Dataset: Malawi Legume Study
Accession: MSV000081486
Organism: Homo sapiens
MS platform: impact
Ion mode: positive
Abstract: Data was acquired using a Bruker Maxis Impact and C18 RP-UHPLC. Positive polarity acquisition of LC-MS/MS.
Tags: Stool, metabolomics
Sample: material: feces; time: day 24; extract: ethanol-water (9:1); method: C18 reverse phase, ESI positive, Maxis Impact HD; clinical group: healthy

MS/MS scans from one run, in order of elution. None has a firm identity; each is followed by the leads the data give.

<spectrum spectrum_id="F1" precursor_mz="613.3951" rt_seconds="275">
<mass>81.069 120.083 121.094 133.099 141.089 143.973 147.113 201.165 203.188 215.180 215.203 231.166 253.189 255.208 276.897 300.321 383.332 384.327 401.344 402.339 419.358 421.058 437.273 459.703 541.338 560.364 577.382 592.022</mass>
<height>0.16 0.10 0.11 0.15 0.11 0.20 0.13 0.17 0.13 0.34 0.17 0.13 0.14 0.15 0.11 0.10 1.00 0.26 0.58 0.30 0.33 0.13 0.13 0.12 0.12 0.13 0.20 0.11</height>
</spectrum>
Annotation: Composition C33H57O10+; not identified further.

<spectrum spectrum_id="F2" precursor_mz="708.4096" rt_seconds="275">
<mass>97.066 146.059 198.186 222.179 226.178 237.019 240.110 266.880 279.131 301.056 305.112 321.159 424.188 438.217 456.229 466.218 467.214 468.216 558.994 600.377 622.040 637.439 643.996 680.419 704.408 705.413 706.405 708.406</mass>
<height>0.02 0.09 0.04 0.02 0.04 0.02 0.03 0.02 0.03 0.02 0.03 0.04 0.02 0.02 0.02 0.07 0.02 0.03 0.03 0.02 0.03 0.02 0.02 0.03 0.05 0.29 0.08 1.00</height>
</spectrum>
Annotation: No confident formula. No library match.

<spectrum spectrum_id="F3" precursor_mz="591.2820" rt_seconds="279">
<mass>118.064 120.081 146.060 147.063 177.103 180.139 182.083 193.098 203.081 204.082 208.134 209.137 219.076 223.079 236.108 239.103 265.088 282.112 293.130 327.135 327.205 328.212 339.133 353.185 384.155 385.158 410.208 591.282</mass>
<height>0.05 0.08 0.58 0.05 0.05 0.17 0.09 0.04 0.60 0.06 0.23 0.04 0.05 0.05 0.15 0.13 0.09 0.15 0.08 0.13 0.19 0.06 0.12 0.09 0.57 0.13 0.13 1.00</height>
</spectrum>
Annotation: Tentative composition C32H39N4O7+.
Peaks:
- m/z 591.282 precursor
- m/z 410.208 C23H28N3O4+
- m/z 384.155 C20H22N3O5+
- m/z 353.185 C21H25N2O3+
- m/z 328.212 C17H30NO5+
- m/z 327.135 C18H19N2O4+
- m/z 293.130 C18H17N2O2+
- m/z 282.112 C17H16NO3+
- m/z 239.103 C11H15N2O4+
- m/z 236.108 C16H14NO+
- m/z 219.076 C11H11N2O3+
- m/z 208.134 C12H18NO2+
- m/z 203.081 C11H11N2O2+
- m/z 193.098 C10H13N2O2+
- m/z 180.139 C11H18NO+
- m/z 177.103 C10H13N2O+
- m/z 146.060 C9H8NO+
- m/z 120.081 C8H10N+
- m/z 118.064 C8H8N+

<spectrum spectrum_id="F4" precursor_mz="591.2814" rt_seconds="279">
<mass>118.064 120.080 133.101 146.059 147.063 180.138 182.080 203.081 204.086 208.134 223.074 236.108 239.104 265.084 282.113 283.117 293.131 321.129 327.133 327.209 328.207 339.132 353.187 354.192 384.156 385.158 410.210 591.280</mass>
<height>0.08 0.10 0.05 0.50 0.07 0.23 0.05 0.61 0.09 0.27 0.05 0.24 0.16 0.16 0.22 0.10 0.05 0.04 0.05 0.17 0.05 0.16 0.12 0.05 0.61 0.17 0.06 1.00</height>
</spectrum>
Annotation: Tentative composition C32H39N4O7+.
Peaks:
- m/z 591.280 precursor
- m/z 353.187 C21H25N2O3+
- m/z 327.133 C18H19N2O4+
- m/z 321.129 C24H17O+
- m/z 282.113 C17H16NO3+
- m/z 239.104 C11H15N2O4+
- m/z 236.108 C16H14NO+
- m/z 208.134 C12H18NO2+
- m/z 203.081 C11H11N2O2+
- m/z 180.138 C11H18NO+
- m/z 133.101 C10H13+
- m/z 120.080 C8H10N+

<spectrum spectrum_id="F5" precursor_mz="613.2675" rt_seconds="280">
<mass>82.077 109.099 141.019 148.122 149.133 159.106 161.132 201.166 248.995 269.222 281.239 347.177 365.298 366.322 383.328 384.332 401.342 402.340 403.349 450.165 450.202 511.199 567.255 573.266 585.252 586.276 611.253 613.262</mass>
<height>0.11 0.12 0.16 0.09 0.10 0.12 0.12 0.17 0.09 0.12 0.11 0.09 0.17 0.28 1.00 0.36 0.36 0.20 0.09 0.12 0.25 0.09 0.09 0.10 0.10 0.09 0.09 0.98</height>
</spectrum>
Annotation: Fragments with one fitting formula: 161.132 C12H17+, 149.133 C11H17+. No confident formula. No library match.

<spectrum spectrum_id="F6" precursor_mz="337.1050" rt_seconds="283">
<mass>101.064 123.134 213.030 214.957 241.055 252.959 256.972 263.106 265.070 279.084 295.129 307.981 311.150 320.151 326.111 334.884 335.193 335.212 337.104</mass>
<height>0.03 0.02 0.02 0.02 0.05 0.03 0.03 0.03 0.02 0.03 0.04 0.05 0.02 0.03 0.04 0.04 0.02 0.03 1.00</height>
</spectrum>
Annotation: Composition C18H18NaO5+; not identified further. Another ion of the same compound would help confirm this.

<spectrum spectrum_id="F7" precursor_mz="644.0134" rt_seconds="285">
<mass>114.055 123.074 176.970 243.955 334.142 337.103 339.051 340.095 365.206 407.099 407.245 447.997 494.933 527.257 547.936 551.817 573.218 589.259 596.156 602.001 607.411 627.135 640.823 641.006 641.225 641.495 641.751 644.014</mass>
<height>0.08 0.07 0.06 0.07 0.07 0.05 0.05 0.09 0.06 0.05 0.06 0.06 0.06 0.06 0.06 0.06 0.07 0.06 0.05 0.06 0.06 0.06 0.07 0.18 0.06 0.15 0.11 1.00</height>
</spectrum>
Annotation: Losses from the precursor: C2H2O to 602.001. Fragments with one fitting formula: 114.055 C5H8NO2+. No confident formula. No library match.

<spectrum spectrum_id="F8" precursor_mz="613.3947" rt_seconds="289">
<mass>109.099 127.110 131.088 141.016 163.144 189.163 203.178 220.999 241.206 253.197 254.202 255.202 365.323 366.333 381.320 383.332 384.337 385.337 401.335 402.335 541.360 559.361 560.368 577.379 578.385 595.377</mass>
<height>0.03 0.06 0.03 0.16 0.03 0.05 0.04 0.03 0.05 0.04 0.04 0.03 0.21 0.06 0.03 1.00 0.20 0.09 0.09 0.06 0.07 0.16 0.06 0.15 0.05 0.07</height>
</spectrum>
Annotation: Likely formula C33H56O10 ([M+H]+, ion C33H57O10+). This scan alone may not settle the call.
Peaks:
- m/z 559.361 C33H51O7+ (3 H2O lost)
- m/z 383.332 C27H43O+
- m/z 189.163 C14H21+
Possible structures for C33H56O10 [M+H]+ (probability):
- cholestane-3,7,12,25-tetrol-3-glucuronide, CC(CCCC(C)(C)O)C1CCC2C3C(O)CC4CC(OC5OC(C(=O)O)C(O)C(O)C5O)CCC4(C)C3CC(O)C12C, p=19%
- something else, p=81%

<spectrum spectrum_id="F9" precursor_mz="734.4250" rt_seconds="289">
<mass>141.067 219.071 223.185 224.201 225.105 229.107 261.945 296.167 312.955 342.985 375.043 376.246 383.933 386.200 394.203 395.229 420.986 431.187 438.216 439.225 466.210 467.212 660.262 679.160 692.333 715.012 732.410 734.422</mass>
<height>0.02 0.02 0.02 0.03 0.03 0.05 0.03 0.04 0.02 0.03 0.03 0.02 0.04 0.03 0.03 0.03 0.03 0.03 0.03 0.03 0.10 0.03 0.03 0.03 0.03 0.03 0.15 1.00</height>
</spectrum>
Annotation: Ranked ion formulas (unconfirmed): C43H60NO9+ (score 0.09, explains 69%). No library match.

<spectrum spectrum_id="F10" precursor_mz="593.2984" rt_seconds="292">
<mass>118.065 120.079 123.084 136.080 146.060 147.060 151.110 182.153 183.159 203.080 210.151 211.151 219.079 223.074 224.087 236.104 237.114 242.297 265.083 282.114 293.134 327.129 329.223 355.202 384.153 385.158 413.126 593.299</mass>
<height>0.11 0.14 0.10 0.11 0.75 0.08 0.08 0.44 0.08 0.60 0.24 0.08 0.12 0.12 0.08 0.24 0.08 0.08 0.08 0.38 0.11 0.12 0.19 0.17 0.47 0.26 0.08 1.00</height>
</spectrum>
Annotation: Tentative composition C32H41N4O7+.
Peaks:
- m/z 593.299 precursor
- m/z 384.153 C20H22N3O5+
- m/z 355.202 C21H27N2O3+
- m/z 329.223 C20H29N2O2+
- m/z 327.129 C13H19N4O6+
- m/z 282.114 C17H16NO3+
- m/z 265.083 C12H13N2O5+
- m/z 237.114 C14H13N4+
- m/z 224.087 C6H14N3O6+
- m/z 223.074 C15H11O2+
- m/z 203.080 C11H11N2O2+
- m/z 183.159 C9H19N4+
- m/z 146.060 C9H8NO+
- m/z 118.065 C8H8N+

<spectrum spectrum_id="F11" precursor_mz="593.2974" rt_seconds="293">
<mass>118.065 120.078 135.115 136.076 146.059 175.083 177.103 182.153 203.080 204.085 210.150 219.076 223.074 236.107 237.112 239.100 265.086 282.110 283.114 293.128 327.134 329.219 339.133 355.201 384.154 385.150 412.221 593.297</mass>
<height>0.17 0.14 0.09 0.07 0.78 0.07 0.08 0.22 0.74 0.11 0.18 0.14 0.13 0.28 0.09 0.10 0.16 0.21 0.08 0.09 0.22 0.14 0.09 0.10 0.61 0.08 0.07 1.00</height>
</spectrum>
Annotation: Tentative composition C32H41N4O7+.
Peaks:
- m/z 593.297 precursor
- m/z 385.150 C19H21N4O5+
- m/z 384.154 C20H22N3O5+
- m/z 355.201 C21H27N2O3+
- m/z 329.219 C15H29N4O4+
- m/z 327.134 C18H19N2O4+
- m/z 293.128 C18H17N2O2+
- m/z 265.086 C17H13O3+
- m/z 236.107 C16H14NO+
- m/z 219.076 C11H11N2O3+
- m/z 210.150 C12H20NO2+
- m/z 203.080 C11H11N2O2+
- m/z 182.153 C11H20NO+
- m/z 177.103 C10H13N2O+
- m/z 175.083 C5H11N4O3+
- m/z 146.059 C9H8NO+
- m/z 136.076 C8H10NO+
- m/z 118.065 C8H8N+

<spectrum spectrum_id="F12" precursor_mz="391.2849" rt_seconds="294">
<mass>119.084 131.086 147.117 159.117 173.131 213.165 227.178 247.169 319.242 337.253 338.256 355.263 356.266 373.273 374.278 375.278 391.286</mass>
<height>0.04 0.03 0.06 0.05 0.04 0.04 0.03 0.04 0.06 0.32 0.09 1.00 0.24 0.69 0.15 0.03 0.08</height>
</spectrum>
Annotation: [M+H]+ of C24H38O4; best candidate, uncertain: 12-Ketolithocholic acid, CC(CCC(=O)O)C1CCC2C3CCC4CC(O)CCC4(C)C3CC(=O)C12C.
Peaks:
- m/z 391.286 precursor
- m/z 373.273 C24H37O3+ (H2O lost)
- m/z 355.263 C24H35O2+ (2 H2O lost)
- m/z 337.253 C24H33O+ (3 H2O lost)
- m/z 319.242 C24H31+ (H8O4 lost)
- m/z 247.169 C16H23O2+
- m/z 173.131 C13H17+
- m/z 159.117 C12H15+
- m/z 147.117 C11H15+
Possible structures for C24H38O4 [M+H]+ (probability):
- 12-Ketolithocholic acid, CC(CCC(=O)O)C1CCC2C3CCC4CC(O)CCC4(C)C3CC(=O)C12C, p=57%
- CC(CCC(=O)O)C1CCC2C3CCC4CCCCC4(C)C3C(=O)C(O)C12C, p=7%
- 3beta-Hydroxy-11-oxo-5beta-cholan-24-oic Acid, CC(CCC(=O)O)C1CCC2C3CCC4CC(O)CCC4(C)C3C(=O)CC12C, p=4%
- 3a,7k-chenodeoxy-cholic-acid, CC(CCC(=O)O)C1CCC2C3C(=O)CC4CC(O)CCC4(C)C3CCC12C, p=4%
- 7beta-Hydroxy-12-oxo-5beta-cholan-24-oic Acid, CC(CCC(=O)O)C1CCC2C3C(O)CC4CCCCC4(C)C3CC(=O)C12C, p=4%
- something else, p=24%

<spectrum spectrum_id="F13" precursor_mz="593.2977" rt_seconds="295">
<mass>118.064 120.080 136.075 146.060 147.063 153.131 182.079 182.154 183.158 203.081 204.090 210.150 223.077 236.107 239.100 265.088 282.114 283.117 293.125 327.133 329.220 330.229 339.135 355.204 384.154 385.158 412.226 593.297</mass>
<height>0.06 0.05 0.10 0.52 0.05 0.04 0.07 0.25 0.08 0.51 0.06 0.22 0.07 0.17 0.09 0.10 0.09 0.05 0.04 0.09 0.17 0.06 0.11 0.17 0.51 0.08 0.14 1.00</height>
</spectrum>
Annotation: Tentative composition C32H41N4O7+.
Peaks:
- m/z 593.297 precursor
- m/z 384.154 C20H22N3O5+
- m/z 339.135 C19H19N2O4+
- m/z 330.229 C17H32NO5+
- m/z 329.220 C15H29N4O4+
- m/z 327.133 C18H19N2O4+
- m/z 293.125 C13H17N4O4+
- m/z 282.114 C17H16NO3+
- m/z 265.088 C17H13O3+
- m/z 239.100 C6H15N4O6+
- m/z 236.107 C16H14NO+
- m/z 223.077 C15H11O2+
- m/z 210.150 C12H20NO2+
- m/z 203.081 C11H11N2O2+
- m/z 182.154 C11H20NO+
- m/z 146.060 C9H8NO+
- m/z 136.075 C8H10NO+
- m/z 118.064 C8H8N+

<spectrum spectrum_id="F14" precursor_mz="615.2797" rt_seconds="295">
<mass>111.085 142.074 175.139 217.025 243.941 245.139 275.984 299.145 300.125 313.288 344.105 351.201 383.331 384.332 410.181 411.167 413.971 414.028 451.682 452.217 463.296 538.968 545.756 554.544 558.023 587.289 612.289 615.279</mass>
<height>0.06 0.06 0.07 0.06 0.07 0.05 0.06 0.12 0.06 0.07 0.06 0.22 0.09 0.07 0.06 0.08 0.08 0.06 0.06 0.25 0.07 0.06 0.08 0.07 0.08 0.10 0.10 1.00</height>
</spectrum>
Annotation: Tentative composition C32H40N4NaO7+. Another ion of the same compound would help confirm this.

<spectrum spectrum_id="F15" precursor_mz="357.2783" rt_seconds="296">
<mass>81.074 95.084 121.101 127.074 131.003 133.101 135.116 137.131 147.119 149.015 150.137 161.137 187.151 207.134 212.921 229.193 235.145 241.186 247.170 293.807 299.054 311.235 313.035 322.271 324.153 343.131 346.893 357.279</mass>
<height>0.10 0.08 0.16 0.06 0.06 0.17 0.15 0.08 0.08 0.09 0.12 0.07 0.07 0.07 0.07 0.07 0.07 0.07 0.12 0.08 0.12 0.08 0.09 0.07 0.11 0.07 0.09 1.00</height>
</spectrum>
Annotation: Composition C24H37O2+; not identified further.

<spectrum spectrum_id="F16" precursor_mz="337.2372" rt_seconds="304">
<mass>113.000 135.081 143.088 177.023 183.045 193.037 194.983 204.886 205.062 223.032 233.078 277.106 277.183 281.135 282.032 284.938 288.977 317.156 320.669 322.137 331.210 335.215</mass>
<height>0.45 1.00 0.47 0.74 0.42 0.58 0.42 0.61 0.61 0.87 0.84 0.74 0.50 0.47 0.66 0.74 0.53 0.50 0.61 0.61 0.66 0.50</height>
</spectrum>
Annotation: Tentative composition C20H33O4+. This scan alone may not settle the call.

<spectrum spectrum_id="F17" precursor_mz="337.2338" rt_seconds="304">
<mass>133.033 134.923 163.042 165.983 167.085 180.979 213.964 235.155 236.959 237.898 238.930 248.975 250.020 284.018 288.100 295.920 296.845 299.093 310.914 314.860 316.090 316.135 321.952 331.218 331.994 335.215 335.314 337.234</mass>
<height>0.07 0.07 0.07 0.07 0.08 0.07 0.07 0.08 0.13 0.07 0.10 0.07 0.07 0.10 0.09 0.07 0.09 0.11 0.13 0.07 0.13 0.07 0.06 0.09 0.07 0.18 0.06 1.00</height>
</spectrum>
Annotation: Tentative composition C18H34NaO4+. Another ion of the same compound would help confirm this.

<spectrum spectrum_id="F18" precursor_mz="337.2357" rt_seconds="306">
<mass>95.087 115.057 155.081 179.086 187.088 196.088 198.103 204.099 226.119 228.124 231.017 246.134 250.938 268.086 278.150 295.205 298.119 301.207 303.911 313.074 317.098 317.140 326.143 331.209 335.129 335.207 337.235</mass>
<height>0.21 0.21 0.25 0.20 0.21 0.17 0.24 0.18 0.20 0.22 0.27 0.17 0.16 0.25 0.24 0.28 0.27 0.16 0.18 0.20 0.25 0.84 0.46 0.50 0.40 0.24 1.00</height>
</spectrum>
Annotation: Tentative composition C20H33O4+. This scan alone may not settle the call.

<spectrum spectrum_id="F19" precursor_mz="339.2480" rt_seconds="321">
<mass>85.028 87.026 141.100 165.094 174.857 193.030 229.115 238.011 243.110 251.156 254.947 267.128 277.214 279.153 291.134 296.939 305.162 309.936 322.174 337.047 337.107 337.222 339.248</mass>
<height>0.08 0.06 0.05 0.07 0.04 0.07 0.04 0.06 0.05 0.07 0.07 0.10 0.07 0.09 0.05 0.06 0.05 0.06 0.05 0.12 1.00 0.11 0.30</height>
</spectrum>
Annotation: Tentative composition C18H36NaO4+. This scan alone may not settle the call. Much of the strong signal is not assigned to this ion.
